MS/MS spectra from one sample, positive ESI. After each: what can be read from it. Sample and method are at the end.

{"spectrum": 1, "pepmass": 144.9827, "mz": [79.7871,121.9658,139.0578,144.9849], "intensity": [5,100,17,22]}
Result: Ion formula C5H2N2NaS+; adduct and structure open. A better scan would help confirm this. Much of the strong signal is not assigned to this ion. Retention 8.4 min.

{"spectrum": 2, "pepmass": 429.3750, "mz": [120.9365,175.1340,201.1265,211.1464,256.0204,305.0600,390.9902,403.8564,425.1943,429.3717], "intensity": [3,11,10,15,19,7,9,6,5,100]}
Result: Ion formula probably C29H49O2+. A better scan would help confirm this. Retention 8.6 min.

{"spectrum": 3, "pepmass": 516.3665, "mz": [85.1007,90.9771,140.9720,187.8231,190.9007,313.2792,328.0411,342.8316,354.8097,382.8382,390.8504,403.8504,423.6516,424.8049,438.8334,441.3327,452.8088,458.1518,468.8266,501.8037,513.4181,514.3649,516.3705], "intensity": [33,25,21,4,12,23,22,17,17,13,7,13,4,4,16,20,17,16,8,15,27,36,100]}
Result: Mass differences fit C2H5NO2 to 441.3327. Retention 8.6 min.

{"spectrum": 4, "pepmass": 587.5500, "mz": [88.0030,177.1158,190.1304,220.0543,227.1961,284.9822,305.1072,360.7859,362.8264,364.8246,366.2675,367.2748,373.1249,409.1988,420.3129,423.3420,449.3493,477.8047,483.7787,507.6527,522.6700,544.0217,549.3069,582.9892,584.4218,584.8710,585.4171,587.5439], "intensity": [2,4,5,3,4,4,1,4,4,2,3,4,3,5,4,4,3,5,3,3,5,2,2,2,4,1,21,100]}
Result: Ion formula C36H72N2NaO2+; adduct and structure open. Another ion of the same compound would help confirm this. Retention 8.7 min.

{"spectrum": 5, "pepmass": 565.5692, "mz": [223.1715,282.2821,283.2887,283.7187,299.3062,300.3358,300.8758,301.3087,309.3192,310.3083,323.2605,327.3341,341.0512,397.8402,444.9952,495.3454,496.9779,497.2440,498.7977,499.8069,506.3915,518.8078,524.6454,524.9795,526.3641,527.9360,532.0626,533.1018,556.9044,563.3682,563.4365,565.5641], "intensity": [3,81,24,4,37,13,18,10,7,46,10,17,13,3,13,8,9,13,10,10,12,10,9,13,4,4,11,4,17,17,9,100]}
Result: Ion formula C36H73N2O2+; adduct and structure open. A better scan would help confirm this. Retention 8.7 min.

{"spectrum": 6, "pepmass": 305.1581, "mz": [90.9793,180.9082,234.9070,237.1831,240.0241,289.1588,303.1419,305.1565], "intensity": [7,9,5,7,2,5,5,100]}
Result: Ion formula probably C12H26NaO7+. Another ion of the same compound would help confirm this. Retention 8.7 min.

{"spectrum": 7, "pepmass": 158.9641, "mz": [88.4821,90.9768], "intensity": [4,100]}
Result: Reads as salt cluster ion (C2H2O4Na3+). A better scan would help confirm this. Confidence 0.94. Retention 8.8 min.

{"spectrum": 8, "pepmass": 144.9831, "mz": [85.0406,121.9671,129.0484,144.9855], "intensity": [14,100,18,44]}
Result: Ion formula C5H2N2NaS+; adduct and structure open. A better scan would help confirm this. Much of the strong signal is not assigned to this ion. Retention 8.8 min.

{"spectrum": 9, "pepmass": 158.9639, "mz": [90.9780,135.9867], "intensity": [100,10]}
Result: Reads as inorganic or metal-containing ion. Confidence 0.80. Retention 8.8 min.

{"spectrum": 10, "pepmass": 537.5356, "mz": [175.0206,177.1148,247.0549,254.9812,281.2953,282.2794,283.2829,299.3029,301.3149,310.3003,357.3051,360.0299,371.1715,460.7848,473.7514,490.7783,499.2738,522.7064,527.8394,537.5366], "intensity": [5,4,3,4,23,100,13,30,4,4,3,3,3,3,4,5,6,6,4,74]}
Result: [M+H]+ of C34H68N2O2; a weak lead is N-[2-(hexadecanoylamino)ethyl]hexadecanamide, CCCCCCCCCCCCCCCC(=O)NCCNC(=O)CCCCCCCCCCCCCCC or something close to it. Class: Fatty Acyls. A better scan would help confirm this. Confidence 0.53. Retention 8.9 min.
Fragment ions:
  281.2953 = C18H37N2+
  282.2794 = C18H36NO+
  299.3029 = C18H39N2O+
  537.5366 = C34H69N2O2+ precursor
Ranked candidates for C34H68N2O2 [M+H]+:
  N-[2-(hexadecanoylamino)ethyl]hexadecanamide, CCCCCCCCCCCCCCCC(=O)NCCNC(=O)CCCCCCCCCCCCCCC 0.53
  none of these 0.47

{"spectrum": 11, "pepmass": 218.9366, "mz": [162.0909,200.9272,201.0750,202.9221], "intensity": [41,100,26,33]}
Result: Reads as inorganic or metal-containing ion. A better scan would help confirm this. Confidence 0.78. Retention 8.9 min.

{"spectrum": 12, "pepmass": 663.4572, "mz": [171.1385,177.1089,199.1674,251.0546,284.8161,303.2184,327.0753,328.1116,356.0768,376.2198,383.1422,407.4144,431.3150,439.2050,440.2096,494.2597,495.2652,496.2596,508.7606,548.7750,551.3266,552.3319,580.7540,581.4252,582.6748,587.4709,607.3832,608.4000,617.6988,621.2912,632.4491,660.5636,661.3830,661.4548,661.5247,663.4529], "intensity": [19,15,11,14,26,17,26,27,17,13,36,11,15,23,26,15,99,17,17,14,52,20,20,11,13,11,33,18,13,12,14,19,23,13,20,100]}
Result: Likely formula C42H63O4P ([M+H]+, ion C42H64O4P+). Retention 8.9 min.

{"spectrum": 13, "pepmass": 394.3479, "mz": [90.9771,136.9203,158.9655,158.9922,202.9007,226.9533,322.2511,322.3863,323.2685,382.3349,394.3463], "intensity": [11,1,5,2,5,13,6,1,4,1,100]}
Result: Ion formula probably C28H44N+. A better scan would help confirm this. Retention 9.0 min.

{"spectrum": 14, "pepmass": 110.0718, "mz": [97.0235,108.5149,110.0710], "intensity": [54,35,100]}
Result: Ion formula probably C5H8N3+. A better scan would help confirm this. Retention 9.1 min.

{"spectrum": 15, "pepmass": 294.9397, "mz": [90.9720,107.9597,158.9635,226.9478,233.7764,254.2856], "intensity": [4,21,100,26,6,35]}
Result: Reads as salt cluster ion (C4O4F6Na3+). Confidence 0.97. Retention 9.1 min.

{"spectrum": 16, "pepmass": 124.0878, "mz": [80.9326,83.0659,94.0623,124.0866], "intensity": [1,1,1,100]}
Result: Ion formula probably C6H10N3+. A better scan would help confirm this. Retention 9.2 min.

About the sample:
Sample origin: Homo sapiens
Acquired on: maXis
Sample metadata: extract: ethanol-water 1:1; clinical group: healthy; material: facial skin swab; method: C18 reverse phase, ESI positive, maXis
Project: Shiseido skin samples
Repository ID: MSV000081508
